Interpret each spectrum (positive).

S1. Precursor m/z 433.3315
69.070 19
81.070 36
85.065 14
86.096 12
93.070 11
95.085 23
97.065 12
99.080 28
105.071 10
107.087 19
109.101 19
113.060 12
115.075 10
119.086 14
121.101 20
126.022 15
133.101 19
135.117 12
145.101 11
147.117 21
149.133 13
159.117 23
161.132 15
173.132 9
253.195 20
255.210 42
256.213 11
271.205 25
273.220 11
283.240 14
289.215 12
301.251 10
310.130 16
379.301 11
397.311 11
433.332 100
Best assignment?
Neutral losses: 2 H2O to 397.311, 3 H2O to 379.301. By mass alone: 173.132 C13H17+, 161.132 C12H17+, 159.117 C12H15+, 149.133 C11H17+, 147.117 C11H15+, 145.101 C11H13+, 135.117 C10H15+, 133.101 C10H13+, 121.101 C9H13+, 119.086 C9H11+, 109.101 C8H13+, 105.071 C8H9+, 95.085 C7H11+, 93.070 C7H9+, 86.096 C5H12N+, 81.070 C6H9+, 69.070 C5H9+. tR 3.0 min.

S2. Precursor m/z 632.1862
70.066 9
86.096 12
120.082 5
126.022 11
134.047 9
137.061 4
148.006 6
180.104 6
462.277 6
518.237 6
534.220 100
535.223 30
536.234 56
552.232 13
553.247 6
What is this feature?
Neutral losses: SO3 to 552.232. By mass alone: 86.096 C5H12N+, 70.066 C4H8N+. tR 3.0 min.

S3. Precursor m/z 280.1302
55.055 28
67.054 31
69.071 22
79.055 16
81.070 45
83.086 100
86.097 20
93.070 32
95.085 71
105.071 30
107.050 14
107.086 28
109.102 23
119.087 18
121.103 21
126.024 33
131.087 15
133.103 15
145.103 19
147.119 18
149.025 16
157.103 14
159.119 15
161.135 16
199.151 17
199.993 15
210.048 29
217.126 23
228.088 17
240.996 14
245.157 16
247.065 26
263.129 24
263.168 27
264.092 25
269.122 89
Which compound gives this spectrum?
By mass alone: 107.086 C8H11+, 107.050 C7H7O+, 95.085 C7H11+, 93.070 C7H9+, 86.097 C5H12N+, 83.086 C6H11+, 81.070 C6H9+, 79.055 C6H7+, 69.071 C5H9+, 67.054 C5H7+, 55.055 C4H7+. tR 3.1 min.

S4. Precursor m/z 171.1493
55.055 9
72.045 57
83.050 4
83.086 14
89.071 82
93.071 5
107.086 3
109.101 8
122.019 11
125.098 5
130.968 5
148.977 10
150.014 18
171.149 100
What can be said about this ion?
Tentatively 3-Cyclohexyl-1,1-dimethylurea, CN(C)C(=O)NC1CCCCC1 (C9H18N2O, [M+H]+). (p = 0.62). tR 3.0 min.
Fragment ions: 55.055: C4H7+ | 72.045: C3H6NO+ loss of C6H13N | 83.050: C5H7O+ loss of C4H12N2 | 83.086: C6H11+ loss of C3H8N2O | 89.071: C3H9N2O+ loss of C6H10 | 93.071: C7H9+ loss of C2H10N2O | 107.086: C8H11+ loss of CH8N2O | 109.101: C8H13+ loss of CH6N2O | 171.149: precursor
Possible structures for C9H18N2O [M+H]+ (probability): 3-Cyclohexyl-1,1-dimethylurea, CN(C)C(=O)NC1CCCCC1 0.62 | other 0.38

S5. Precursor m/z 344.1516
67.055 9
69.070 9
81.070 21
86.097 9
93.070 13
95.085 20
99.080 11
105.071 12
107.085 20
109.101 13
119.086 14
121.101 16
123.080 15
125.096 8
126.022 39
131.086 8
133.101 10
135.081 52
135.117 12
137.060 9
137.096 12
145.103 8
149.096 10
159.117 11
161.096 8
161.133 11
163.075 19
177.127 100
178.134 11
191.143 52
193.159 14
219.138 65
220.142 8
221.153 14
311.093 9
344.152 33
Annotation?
C16H26NO5S+; most likely C16H25NO5S as [M+H]+. No structure assigned. (p = 0.73). tR 3.1 min.
Fragment ions: 67.055: C5H7+ | 69.070: C5H9+ | 81.070: C6H9+ | 86.097: C5H12N+ | 93.070: C7H9+ | 95.085: C7H11+ | 99.080: C6H11O+ | 105.071: C8H9+ | 107.085: C8H11+ | 109.101: C8H13+ | 119.086: C9H11+ | 121.101: C9H13+ | 123.080: C8H11O+ | 125.096: C8H13O+ | 126.022: C2H8NO3S+ | 131.086: C10H11+ | 133.101: C10H13+ | 135.081: C9H11O+ | 135.117: C10H15+ | 137.060: C8H9O2+ | 137.096: C9H13O+ | 149.096: C10H13O+ | 159.117: C12H15+ | 161.096: C11H13O+ | 161.133: C12H17+ | 163.075: C10H11O2+ | 177.127: C12H17O+ | 191.143: C13H19O+ | 193.159: C13H21O+ | 219.138: C14H19O2+ | 221.153: C14H21O2+ | 344.152: precursor

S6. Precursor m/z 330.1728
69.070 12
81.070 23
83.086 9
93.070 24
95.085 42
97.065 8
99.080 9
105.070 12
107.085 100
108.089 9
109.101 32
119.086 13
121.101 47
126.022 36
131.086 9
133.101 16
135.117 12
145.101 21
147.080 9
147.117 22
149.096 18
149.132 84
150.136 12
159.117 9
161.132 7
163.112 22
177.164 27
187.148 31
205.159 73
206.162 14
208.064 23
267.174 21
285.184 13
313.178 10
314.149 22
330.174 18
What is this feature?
Best ion formula, uncertain: C16H28NO4S+. A better scan would help confirm this. (p = 0.73). tR 3.0 min.
Fragment ions: 69.070: C5H9+ | 81.070: C6H9+ | 83.086: C6H11+ | 93.070: C7H9+ | 95.085: C7H11+ | 97.065: C6H9O+ | 99.080: C6H11O+ | 105.070: C8H9+ | 107.085: C8H11+ | 109.101: C8H13+ | 119.086: C9H11+ | 121.101: C9H13+ | 126.022: C2H8NO3S+ | 131.086: C10H11+ | 133.101: C10H13+ | 135.117: C10H15+ | 145.101: C11H13+ | 147.080: C10H11O+ | 147.117: C11H15+ | 149.096: C10H13O+ | 149.132: C11H17+ | 159.117: C12H15+ | 161.132: C12H17+ | 163.112: C11H15O+ | 177.164: C13H21+ | 187.148: C14H19+ | 205.159: C14H21O+ | 208.064: C7H14NO4S+ | 330.174: precursor

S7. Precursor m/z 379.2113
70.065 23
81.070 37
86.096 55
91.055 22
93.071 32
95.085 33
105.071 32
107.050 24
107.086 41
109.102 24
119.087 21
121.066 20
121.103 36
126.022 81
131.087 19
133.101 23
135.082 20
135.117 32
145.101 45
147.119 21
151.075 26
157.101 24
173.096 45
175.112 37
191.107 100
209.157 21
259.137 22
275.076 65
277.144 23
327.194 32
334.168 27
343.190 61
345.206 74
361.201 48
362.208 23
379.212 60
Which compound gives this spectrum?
Neutral losses: H2O to 361.201, 2 H2O to 343.190. By mass alone: 157.101 C12H13+, 145.101 C11H13+, 135.117 C10H15+, 133.101 C10H13+, 107.086 C8H11+, 107.050 C7H7O+, 95.085 C7H11+, 93.071 C7H9+, 91.055 C7H7+, 86.096 C5H12N+, 81.070 C6H9+, 70.065 C4H8N+. tR 3.0 min.

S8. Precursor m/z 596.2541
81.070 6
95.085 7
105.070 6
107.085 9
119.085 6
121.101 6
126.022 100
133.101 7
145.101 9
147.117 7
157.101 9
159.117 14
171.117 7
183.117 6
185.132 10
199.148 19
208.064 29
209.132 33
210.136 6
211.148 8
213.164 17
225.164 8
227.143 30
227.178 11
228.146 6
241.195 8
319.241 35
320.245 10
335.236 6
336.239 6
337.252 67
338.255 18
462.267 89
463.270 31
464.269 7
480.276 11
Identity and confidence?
[M+H]+ of C26H45NO10S2; a weak lead is 3-Sulfocholyltaurine, CC(CCC(=O)NCCS(=O)(=O)O)C1CCC2C3C(O)CC4CC(OS(=O)(=O)O)CCC4(C)C3CC(O)C12C or something close to it. Likely class: Steroids and steroid derivatives. (p = 0.52). tR 3.1 min.
Fragment ions: 81.070: C6H9+ | 95.085: C7H11+ | 105.070: C8H9+ | 107.085: C8H11+ | 119.085: C9H11+ | 121.101: C9H13+ | 126.022: C2H8NO3S+ | 133.101: C10H13+ | 145.101: C11H13+ | 147.117: C11H15+ | 157.101: C12H13+ | 159.117: C12H15+ | 171.117: C13H15+ | 183.117: C14H15+ | 185.132: C14H17+ | 199.148: C15H19+ | 208.064: C7H14NO4S+ | 209.132: C16H17+ | 211.148: C16H19+ | 213.164: C16H21+ | 225.164: C17H21+ | 227.143: C16H19O+ | 227.178: C17H23+ | 241.195: C18H25+ | 319.241: C24H31+ | 335.236: C24H31O+ | 337.252: C24H33O+ | 462.267: C22H40NO9+
Possible structures for C26H45NO10S2 [M+H]+ (probability): 3-Sulfocholyltaurine, CC(CCC(=O)NCCS(=O)(=O)O)C1CCC2C3C(O)CC4CC(OS(=O)(=O)O)CCC4(C)C3CC(O)C12C 0.40 | CC(CCC(=O)NCCS(=O)(=O)O)C1CCC2C3C(OS(=O)(=O)O)CC4CC(O)CCC4(C)C3CC(O)C12C 0.13 | CC(CCC(=O)NCCS(=O)(=O)O)C1CCC2C3C(OS(=O)(=O)O)C(O)C4CC(O)CCC4(C)C3CCC12C 0.06 | other 0.41

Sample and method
Organism: Mus musculus
Acquired on: Q-Exactive
Preparation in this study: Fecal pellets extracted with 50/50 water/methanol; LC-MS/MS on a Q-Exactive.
Sample: setting: On counter; material: feces; medium: high-fat diet; extract: 50/50 water/methanol; time: collection 5; genotype: LDLR knockout; latitude and longitude as deposited: 32.84 N, 117.26 W; dose: 8 weeks; treatment: room air control; cage: 4
Project: Mouse Fecal Metabolites
Keywords: Mouse, Fecal, Feces
